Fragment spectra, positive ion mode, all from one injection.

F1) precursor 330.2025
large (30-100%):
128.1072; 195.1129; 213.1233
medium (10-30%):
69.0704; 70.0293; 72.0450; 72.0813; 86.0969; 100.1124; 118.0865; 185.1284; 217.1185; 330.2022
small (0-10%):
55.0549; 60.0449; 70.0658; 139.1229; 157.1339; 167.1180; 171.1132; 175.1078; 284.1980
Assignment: Fragments: 213.1233 C10H17N2O3+, 195.1129 C10H15N2O2+, 128.1072 C7H14NO+, 86.0969 C5H12N+. Likely formula C15H27N3O5 ([M+H]+, ion C15H28N3O5+). Retention 1.0 min. Collision energy 57.

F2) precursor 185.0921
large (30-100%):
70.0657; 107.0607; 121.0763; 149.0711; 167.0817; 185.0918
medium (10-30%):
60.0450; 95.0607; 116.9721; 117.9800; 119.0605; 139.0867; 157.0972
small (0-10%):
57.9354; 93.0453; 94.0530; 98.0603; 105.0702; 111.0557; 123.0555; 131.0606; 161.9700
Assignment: Precursor loses H2O to 167.0817, CO to 157.0972, 2 H2O to 149.0711, CH2O2 + H2O to 121.0763. Tentatively O=C1NC(CO)C(=O)N2CCCC12 or a related isomer (C8H12N2O3, [M+H]+). Retention 1.0 min. Collision energy 57.
Candidates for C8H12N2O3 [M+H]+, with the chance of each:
- O=C1NC(CO)C(=O)N2CCCC12: 0.58
- O=C1C(CO)NC(=O)N2CCCC12: 0.04
- none of these: 0.38

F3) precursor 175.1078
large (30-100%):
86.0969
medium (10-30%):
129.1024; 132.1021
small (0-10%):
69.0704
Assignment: Precursor loses HNCO to 132.1021, CH2O2 to 129.1024. Tentatively 2-(carbamoylamino)-3-methylpentanoic acid, CCC(C)C(NC(N)=O)C(=O)O or a related isomer (C7H14N2O3, [M+H]+). Retention 1.1 min. Collision energy 57.
Candidates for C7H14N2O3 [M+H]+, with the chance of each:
- 2-(carbamoylamino)-3-methylpentanoic acid, CCC(C)C(NC(N)=O)C(=O)O: 0.40
- CC(C)CC(NC(N)=O)C(=O)O: 0.04
- none of these: 0.56

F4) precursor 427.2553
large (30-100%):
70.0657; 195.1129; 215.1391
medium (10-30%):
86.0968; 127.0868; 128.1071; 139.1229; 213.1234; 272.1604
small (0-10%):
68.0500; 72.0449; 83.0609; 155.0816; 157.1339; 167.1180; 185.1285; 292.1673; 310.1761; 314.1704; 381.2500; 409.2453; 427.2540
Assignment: Likely formula C20H34N4O6 ([M+H]+, ion C20H35N4O6+). Retention 1.1 min. Collision energy 57.
Candidates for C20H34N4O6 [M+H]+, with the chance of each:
- CC(=O)NC(CC(C)C)C(=O)NCC(=O)N1CCCC1C(=O)NC(C(=O)O)C(C)C (in silico): 0.12
- none of these: 0.88

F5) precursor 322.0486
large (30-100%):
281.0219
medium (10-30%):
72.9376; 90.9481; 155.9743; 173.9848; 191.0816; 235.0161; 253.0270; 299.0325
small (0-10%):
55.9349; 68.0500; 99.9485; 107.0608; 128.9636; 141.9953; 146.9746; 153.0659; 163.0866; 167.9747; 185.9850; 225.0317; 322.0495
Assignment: Probably not a sample metabolite as such: iron adduct ion, FeC12H16N3O4+. Retention 1.1 min. Collision energy 57.

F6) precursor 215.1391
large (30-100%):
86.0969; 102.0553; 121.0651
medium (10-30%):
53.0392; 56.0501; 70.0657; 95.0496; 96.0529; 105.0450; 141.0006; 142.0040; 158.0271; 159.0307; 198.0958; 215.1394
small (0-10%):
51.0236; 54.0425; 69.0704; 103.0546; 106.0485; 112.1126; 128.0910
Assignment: Precursor loses C5H7NO3 to 86.0969. Likely formula C10H18N2O3 ([M+H]+, ion C10H19N2O3+). The spectrum may be mixed. Retention 1.1 min. Collision energy 57.

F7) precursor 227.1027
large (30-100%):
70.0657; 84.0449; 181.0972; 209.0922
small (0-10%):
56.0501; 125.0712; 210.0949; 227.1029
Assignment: Precursor loses H2O to 209.0922, CH2O2 to 181.0972. Fragment formulas: 209.0922 C10H13N2O3+, 70.0657 C4H8N+. Tentatively Cyclo(Pro-Glu), O=C(O)CCC1NC(=O)C2CCCN2C1=O or a related isomer (C10H14N2O4, [M+H]+). Likely class: Carboxylic acids and derivatives. Retention 1.1 min. Collision energy 57.
Candidates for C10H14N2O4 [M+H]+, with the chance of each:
- Cyclo(Pro-Glu), O=C(O)CCC1NC(=O)C2CCCN2C1=O: 0.64
- CC(C(=O)O)N1CC(=O)N2CCCC2C1=O: 0.04
- none of these: 0.32

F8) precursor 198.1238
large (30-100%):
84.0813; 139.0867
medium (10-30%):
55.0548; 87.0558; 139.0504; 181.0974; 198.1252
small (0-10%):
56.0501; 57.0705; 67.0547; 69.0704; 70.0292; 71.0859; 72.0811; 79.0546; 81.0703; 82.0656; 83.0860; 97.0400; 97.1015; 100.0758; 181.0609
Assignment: Fragments: 181.0974 C9H13N2O2+, 139.0867 C7H11N2O+, 139.0504 C6H7N2O2+, 87.0558 C3H7N2O+, 84.0813 C5H10N+, 55.0548 C4H7+. Tentative composition C9H16N3O2+. The spectrum may be mixed. Retention 1.1 min. Collision energy 57.

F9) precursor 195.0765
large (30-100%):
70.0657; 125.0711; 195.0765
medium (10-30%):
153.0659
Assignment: Precursor loses C2H2O to 153.0659. Main product ions: 153.0659 C7H9N2O2+, 125.0711 C6H9N2O+, 70.0657 C4H8N+. Tentatively O=C(O)CC1NC(=O)C2CCCN2C1=O or a related isomer (C9H12N2O4, [M+H-H2O]+). Retention 1.2 min. Collision energy 57.
Candidates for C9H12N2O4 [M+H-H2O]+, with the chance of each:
- O=C(O)CC1NC(=O)C2CCCN2C1=O: 0.61
- none of these: 0.39

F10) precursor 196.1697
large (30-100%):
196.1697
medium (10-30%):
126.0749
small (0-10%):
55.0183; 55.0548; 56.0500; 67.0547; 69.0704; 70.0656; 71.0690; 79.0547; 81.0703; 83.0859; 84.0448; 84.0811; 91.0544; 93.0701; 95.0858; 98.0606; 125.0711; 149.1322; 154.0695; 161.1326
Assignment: Ion formula C12H22NO+; adduct and structure open. Retention 1.2 min. Collision energy 57.

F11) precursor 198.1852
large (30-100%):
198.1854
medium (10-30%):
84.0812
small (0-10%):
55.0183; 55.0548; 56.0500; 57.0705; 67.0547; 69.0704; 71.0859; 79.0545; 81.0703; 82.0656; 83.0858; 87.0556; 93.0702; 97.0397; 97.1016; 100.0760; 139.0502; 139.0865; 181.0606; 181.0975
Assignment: Peaks explained: 84.0812 C5H10N+, 69.0704 C5H9+, 55.0548 C4H7+. Tentatively Azacyclotridecan-2-one, O=C1CCCCCCCCCCCN1 (C12H23NO, [M+H]+). Retention 1.2 min. Collision energy 57.
Candidates, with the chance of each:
- Azacyclotridecan-2-one, O=C1CCCCCCCCCCCN1 as [M+H]+: 0.63
- 5-aminododecanoic acid, CCCCCCCC(N)CCCC(=O)O as [M+H-H2O]+: 0.03
- none of these: 0.34

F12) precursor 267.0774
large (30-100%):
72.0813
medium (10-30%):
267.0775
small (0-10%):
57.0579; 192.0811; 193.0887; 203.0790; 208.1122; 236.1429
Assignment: Tentatively Cyclo(L-Pro-OMet), C[S+]([O-])CCC1NC(=O)C2CCCN2C1=O or a related isomer (C10H16N2O3S, [M+Na]+). This ion alone may not settle the call. The spectrum may be mixed. Retention 1.2 min. Collision energy 57.

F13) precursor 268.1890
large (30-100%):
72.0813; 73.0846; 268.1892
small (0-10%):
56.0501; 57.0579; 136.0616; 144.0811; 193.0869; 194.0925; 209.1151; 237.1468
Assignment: Likely desipramine, CNCCCN1c2ccccc2CCc2ccccc21 (C18H22N2, [M+H]+). The selected precursor is its M+1 isotope peak. Retention 1.2 min. Collision energy 57.

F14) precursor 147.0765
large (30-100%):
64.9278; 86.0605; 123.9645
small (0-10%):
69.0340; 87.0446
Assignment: Tentatively 4-Ureido-butyric acid, NC(=O)NCCCC(=O)O (C5H10N2O3, [M+H]+). Retention 1.3 min. Collision energy 57.
Candidates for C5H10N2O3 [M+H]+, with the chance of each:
- 4-Ureido-butyric acid, NC(=O)NCCCC(=O)O: 0.50
- none of these: 0.50

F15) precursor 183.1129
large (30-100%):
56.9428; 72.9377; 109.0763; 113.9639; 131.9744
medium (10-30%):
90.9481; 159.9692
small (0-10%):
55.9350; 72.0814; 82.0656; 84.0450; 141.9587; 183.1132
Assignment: Likely inorganic or metal-containing ion. A better scan would help confirm this. The spectrum may be mixed. Retention 1.3 min. Collision energy 57.

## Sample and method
Mass spectrometer: Thermo Q Exactive HF hybrid Orbitrap
Sample metadata: material: bacterial growth medium; run type: medium control; dose: 20 µM; medium: Brain Heart Infusion; treatment: Desipraminehydrochloride; sample source: bacterial growth media
Title: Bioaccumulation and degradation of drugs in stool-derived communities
